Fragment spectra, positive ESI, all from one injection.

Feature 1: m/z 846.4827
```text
115.0863 | 5 C5H11N2O+
134.0961 | 23 C9H12N+
143.0811 | 11 C6H11N2O2+
171.1486 | 11 C9H19N2O+
199.1437 | 16 C10H19N2O2+
217.0965 | 6 C12H13N2O2+
219.1121 | 4
238.1544 | 11 C12H20N3O2+
256.1809 | 3
273.0763 | 3
275.0723 | 6 C7H11N6O6+
302.1494 | 15 C16H20N3O3+
304.1649 | 10 C16H22N3O3+
312.1697 | 34 C18H22N3O2+
313.1741 | 3
330.1798 | 7 C18H24N3O3+
358.2115 | 6 C20H28N3O3+
379.2109 | 11
397.2224 | 6 C22H29N4O3+
415.1752 | 7
415.2324 | 100
416.2357 | 13
417.2484 | 30
418.2509 | 10
428.7349 | 3
429.2322 | 6
430.2297 | 3
431.2077 | 7
433.1818 | 4 C19H25N6O6+
435.2154 | 8
436.2216 | 24 C25H30N3O4+
436.7232 | 10
437.2161 | 17
439.2301 | 61
440.2331 | 15
473.2054 | 4
```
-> Tentatively Tentoxin, CC(C)CC1NC(=O)C(C)N(C)C(=O)CNC(=O)C(=Cc2ccccc2)N(C)C1=O or a related isomer (C22H30N4O4, [2M+NH4]+). This ion alone may not settle the call. Estimated probability 0.68. tR 4.6 min.

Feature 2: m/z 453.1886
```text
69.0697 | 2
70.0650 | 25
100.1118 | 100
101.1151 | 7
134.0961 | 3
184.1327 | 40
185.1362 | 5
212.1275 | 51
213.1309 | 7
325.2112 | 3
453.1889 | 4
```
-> Formula candidates: C18H33N2O9S+ (score 0.67, explains 79%). If C18H33N2O9S+: main product ions: 212.1275 C11H18NO3+, 184.1327 C10H18NO2+, 100.1118 C6H14N+, 70.0650 C4H8N+. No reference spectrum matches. tR 4.6 min.

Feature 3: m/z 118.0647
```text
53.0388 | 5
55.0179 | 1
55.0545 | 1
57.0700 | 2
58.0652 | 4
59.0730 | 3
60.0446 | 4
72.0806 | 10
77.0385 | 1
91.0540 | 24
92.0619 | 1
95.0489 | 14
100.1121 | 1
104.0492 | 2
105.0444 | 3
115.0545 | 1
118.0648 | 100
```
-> Composition C8H8N+; not identified further. tR 4.6 min.

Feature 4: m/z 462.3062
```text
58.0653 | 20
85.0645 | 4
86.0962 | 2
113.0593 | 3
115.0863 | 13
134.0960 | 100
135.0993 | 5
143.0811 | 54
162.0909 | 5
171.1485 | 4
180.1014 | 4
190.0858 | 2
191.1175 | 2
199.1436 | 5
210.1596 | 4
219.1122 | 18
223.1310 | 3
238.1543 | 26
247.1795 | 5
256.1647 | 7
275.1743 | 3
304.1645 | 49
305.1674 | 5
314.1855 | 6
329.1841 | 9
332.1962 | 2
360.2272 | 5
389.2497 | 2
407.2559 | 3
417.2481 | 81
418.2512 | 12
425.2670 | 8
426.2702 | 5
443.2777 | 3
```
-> Neutral losses: C2H7N to 417.2481. Small ions: 143.0811 C6H11N2O2+, 134.0960 C9H12N+, 115.0863 C5H11N2O+, 58.0653 C3H8N+. Formula candidates: C24H40N5O4+ (score 0.35, explains 87%). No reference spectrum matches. tR 4.6 min.

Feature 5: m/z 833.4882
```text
58.0652 | 27 C3H8N+
86.0960 | 2
115.0862 | 9 C5H11N2O+
134.0960 | 100 C9H12N+
135.0994 | 6
143.0811 | 37 C6H11N2O2+
162.0907 | 3
171.1486 | 9 C9H19N2O+
180.1012 | 3
191.1171 | 4
199.1435 | 11 C10H19N2O2+
210.1592 | 2
219.1121 | 24 C12H15N2O2+
238.1542 | 15 C12H20N3O2+
247.1798 | 3
256.1644 | 6 C12H22N3O3+
275.1740 | 2
304.1646 | 35 C16H22N3O3+
305.1676 | 4
314.1849 | 4
329.1849 | 5 C19H25N2O3+
332.1956 | 3
360.2269 | 8 C20H30N3O3+
417.2480 | 63
418.2512 | 10
436.2207 | 2
439.2296 | 4 C19H31N6O6+
```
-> Tentative composition C44H65N8O8+. Estimated probability 0.54. tR 4.6 min.

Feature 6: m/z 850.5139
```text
115.0862 | 6 C5H11N2O+
134.0960 | 48 C9H12N+
135.0993 | 2
143.0811 | 28 C6H11N2O2+
171.1485 | 2
180.1011 | 3
199.1434 | 3
219.1121 | 10 C12H15N2O2+
238.1543 | 15 C12H20N3O2+
247.1797 | 3
256.1647 | 6 C12H22N3O3+
304.1645 | 30 C16H22N3O3+
305.1680 | 3
314.1848 | 4
329.1848 | 6 C19H25N2O3+
360.2271 | 3
417.2481 | 100
418.2513 | 14
439.2295 | 5 C19H31N6O6+
```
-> Ion C44H68N9O8+, likely [2M+NH4]+ of C22H32N4O4; structure open. This ion alone may not settle the call. Estimated probability 0.78. tR 4.6 min.

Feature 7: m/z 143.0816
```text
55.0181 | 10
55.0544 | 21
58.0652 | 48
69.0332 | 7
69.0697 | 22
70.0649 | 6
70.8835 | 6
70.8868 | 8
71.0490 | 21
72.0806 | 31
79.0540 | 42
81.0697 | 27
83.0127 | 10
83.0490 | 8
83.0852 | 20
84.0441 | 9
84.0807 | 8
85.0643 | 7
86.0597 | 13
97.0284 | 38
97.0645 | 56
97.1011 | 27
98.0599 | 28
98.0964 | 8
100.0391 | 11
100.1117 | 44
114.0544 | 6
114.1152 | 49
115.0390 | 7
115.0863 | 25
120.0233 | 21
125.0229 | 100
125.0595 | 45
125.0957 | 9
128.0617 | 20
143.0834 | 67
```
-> Tentative composition C6H11N2O2+. The call may need more than this one scan. tR 4.7 min.

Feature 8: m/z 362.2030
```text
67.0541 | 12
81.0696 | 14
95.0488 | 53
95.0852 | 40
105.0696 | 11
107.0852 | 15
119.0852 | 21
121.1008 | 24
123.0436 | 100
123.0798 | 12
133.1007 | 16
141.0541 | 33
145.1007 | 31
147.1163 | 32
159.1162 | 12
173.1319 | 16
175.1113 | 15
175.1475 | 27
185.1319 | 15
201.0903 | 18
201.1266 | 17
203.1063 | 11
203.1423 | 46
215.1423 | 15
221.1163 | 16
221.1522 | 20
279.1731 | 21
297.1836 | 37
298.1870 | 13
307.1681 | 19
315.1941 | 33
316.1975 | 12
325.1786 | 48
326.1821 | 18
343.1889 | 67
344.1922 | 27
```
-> Tentative composition C21H29O5+. The selected precursor is its M+1 isotope peak. Estimated probability 0.68. tR 4.7 min.

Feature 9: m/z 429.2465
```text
81.0696 | 28 C6H9+
93.0697 | 18 C7H9+
95.0489 | 60 C6H7O+
95.0852 | 20 C7H11+
107.0853 | 19 C8H11+
109.0645 | 73 C7H9O+
109.1008 | 25 C8H13+
119.0852 | 17 C9H11+
121.0646 | 19 C8H9O+
121.1008 | 25
133.1009 | 23 C10H13+
134.0960 | 31
135.1164 | 15 C10H15+
145.1007 | 22 C11H13+
147.1165 | 22 C11H15+
161.0956 | 25 C11H13O+
161.1317 | 17 C12H17+
175.1475 | 20 C13H19+
203.1426 | 20 C14H19O+
214.1070 | 17
221.1527 | 22 C14H21O2+
228.1008 | 17
237.1065 | 100
246.1116 | 44
269.1893 | 31 C19H25O+
287.1997 | 98 C19H27O2+
298.1243 | 28
305.2106 | 19 C19H29O3+
311.1989 | 28 C21H27O2+
329.2099 | 27 C21H29O3+
338.1738 | 19
347.2215 | 15 C21H31O4+ loss of CH6O4
393.2284 | 16
408.1973 | 53
408.6986 | 32
411.2422 | 16
```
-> Ion C22H37O8+, likely [M+H]+ of C22H36O8; structure open. This scan alone may not settle the call. Estimated probability 0.79. tR 4.7 min.

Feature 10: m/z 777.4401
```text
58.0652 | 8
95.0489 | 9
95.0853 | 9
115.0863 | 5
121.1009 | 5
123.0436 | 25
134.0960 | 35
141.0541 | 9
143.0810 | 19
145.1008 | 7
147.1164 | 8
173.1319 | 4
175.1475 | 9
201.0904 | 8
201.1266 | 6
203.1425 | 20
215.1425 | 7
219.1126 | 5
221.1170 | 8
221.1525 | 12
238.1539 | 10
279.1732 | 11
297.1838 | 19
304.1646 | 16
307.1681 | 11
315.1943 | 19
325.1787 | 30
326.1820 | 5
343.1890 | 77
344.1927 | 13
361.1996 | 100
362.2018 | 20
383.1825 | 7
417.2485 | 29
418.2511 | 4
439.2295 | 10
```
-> Small ions: 147.1164 C11H15+, 145.1008 C11H13+, 143.0810 C6H11N2O2+, 141.0541 C7H9O3+, 134.0960 C9H12N+, 123.0436 C7H7O2+, 115.0863 C5H11N2O+, 95.0853 C7H11+, 95.0489 C6H7O+, 58.0652 C3H8N+. No formula scored well. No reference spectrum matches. tR 4.7 min.

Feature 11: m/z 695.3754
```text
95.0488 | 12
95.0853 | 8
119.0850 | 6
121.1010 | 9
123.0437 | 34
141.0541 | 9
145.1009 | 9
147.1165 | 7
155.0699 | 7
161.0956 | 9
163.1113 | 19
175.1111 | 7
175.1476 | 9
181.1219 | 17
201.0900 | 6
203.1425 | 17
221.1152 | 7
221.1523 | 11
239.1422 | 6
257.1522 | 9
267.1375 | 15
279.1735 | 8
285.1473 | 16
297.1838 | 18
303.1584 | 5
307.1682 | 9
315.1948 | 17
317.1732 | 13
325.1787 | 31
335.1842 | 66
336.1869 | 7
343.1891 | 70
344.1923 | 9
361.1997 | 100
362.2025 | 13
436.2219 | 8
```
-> Small ions: 163.1113 C11H15O+, 155.0699 C8H11O3+, 147.1165 C11H15+, 145.1009 C11H13+, 141.0541 C7H9O3+, 123.0437 C7H7O2+, 119.0850 C9H11+, 95.0853 C7H11+, 95.0488 C6H7O+. Formula candidates: C40H55O10+ (score 0.22, explains 100%); C33H60O13P+ (score 0.14, explains 100%). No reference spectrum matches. tR 4.7 min.

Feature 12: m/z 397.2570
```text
69.0698 | 17 C5H9+
71.0490 | 14 C4H7O+
81.0697 | 20 C6H9+
93.0697 | 16 C7H9+
95.0853 | 20 C7H11+
107.0853 | 18 C8H11+
109.1009 | 33 C8H13+
119.0852 | 19 C9H11+
121.1009 | 24
123.0437 | 15 C7H7O2+
123.1165 | 14 C9H15+
127.1115 | 12 C8H15O+
133.1009 | 19 C10H13+
135.1165 | 27 C10H15+
139.0386 | 46 C7H7O3+
145.1008 | 14 C11H13+
147.1164 | 11 C11H15+
149.1321 | 10 C11H17+
153.0542 | 88 C8H9O3+
153.1270 | 16 C10H17O+
161.0957 | 10 C11H13O+
163.0748 | 13 C10H11O2+
177.0517 | 17
179.1060 | 11 C11H15O2+
187.1478 | 12 C14H19+
189.0907 | 11 C12H13O2+
189.1634 | 12 C14H21+
203.1043 | 17
225.1269 | 23
243.1362 | 28
311.1997 | 14 C21H27O2+ loss of CH10O4
329.2101 | 16 C21H29O3+ loss of CH8O3
357.1660 | 100
361.2368 | 19 C22H33O4+ loss of 2 H2O
379.2478 | 57 C22H35O5+ loss of H2O
397.2573 | 12 C22H37O6+ (precursor)
```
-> Ion C22H37O6+, likely [M+H]+ of C22H36O6; structure open. Estimated probability 0.85. tR 4.7 min.
Ranked candidates for C22H36O6 [M+H]+: COC1CC(O)C(=O)C(CC=C(C)CCC=C(C)CCC(O)C(C)(C)O)=C1O (in silico) (0.18); not listed (0.82)

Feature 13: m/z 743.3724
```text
163.0360 | 7 C7H8NaO3+
243.1349 | 18 C14H20NaO2+
383.1816 | 100 C21H28NaO5+
384.1851 | 13
```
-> Tentative composition C42H56NaO10+. Class: Naphthopyrans. Estimated probability 0.87. tR 4.7 min.

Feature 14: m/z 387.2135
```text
81.0697 | 1
95.0852 | 1
105.0697 | 1
107.0851 | 1
109.1009 | 2 C8H13+
119.0853 | 1
121.1008 | 1
145.1008 | 1
147.1166 | 1
163.0361 | 9 C7H8NaO3+
179.0310 | 1
193.0873 | 1
202.0927 | 1
215.0225 | 1
229.1556 | 13 C14H22NaO+
230.1594 | 1
237.1061 | 1
245.1503 | 4 C14H22NaO2+
246.1539 | 8
247.1662 | 32 C14H24NaO2+
248.1695 | 3
254.1064 | 1
263.1108 | 1
366.1940 | 3
366.6956 | 1
369.2031 | 3 C21H30NaO4+ loss of H2O
387.2127 | 100 C21H32NaO5+ (precursor)
```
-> Ion C21H32NaO5+, likely [M+Na]+ of C21H32O5; structure open. This scan alone may not settle the call. Estimated probability 0.76. tR 4.7 min.

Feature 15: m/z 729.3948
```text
163.0361 | 9 C7H8NaO3+
229.1557 | 7 C14H22NaO+
243.1349 | 17 C14H20NaO2+
369.2024 | 32 C21H30NaO4+
370.2054 | 5
383.1817 | 100 C21H28NaO5+
384.1851 | 13
```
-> Tentative composition C42H58NaO9+. This ion alone may not settle the call. Estimated probability 0.83. tR 4.7 min.

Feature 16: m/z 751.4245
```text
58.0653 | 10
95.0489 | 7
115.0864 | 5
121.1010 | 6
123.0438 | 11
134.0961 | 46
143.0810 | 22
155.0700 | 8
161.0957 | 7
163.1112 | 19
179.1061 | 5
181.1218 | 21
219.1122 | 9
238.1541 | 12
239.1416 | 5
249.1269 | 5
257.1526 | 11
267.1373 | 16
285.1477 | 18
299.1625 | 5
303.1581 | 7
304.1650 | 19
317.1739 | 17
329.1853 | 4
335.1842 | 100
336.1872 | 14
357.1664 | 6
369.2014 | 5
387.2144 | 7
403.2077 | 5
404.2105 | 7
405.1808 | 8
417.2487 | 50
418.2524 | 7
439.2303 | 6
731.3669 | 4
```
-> Small ions: 163.1112 C11H15O+, 155.0700 C8H11O3+, 143.0810 C6H11N2O2+, 134.0961 C9H12N+, 123.0438 C7H7O2+, 115.0864 C5H11N2O+, 95.0489 C6H7O+, 58.0653 C3H8N+. No formula scored well. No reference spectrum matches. tR 4.7 min.

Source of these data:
Sample origin: Alternaria
Mass spectrometer: Q Exactive
Study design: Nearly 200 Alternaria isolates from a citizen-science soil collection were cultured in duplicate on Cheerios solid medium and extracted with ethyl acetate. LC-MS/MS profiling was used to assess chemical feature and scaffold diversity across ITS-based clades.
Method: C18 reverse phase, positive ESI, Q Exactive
Material: fungal culture extract
Extract: ethyl acetate
Time: 3 weeks
Data set: Chemical and Genetic Fungal Diversity
Repository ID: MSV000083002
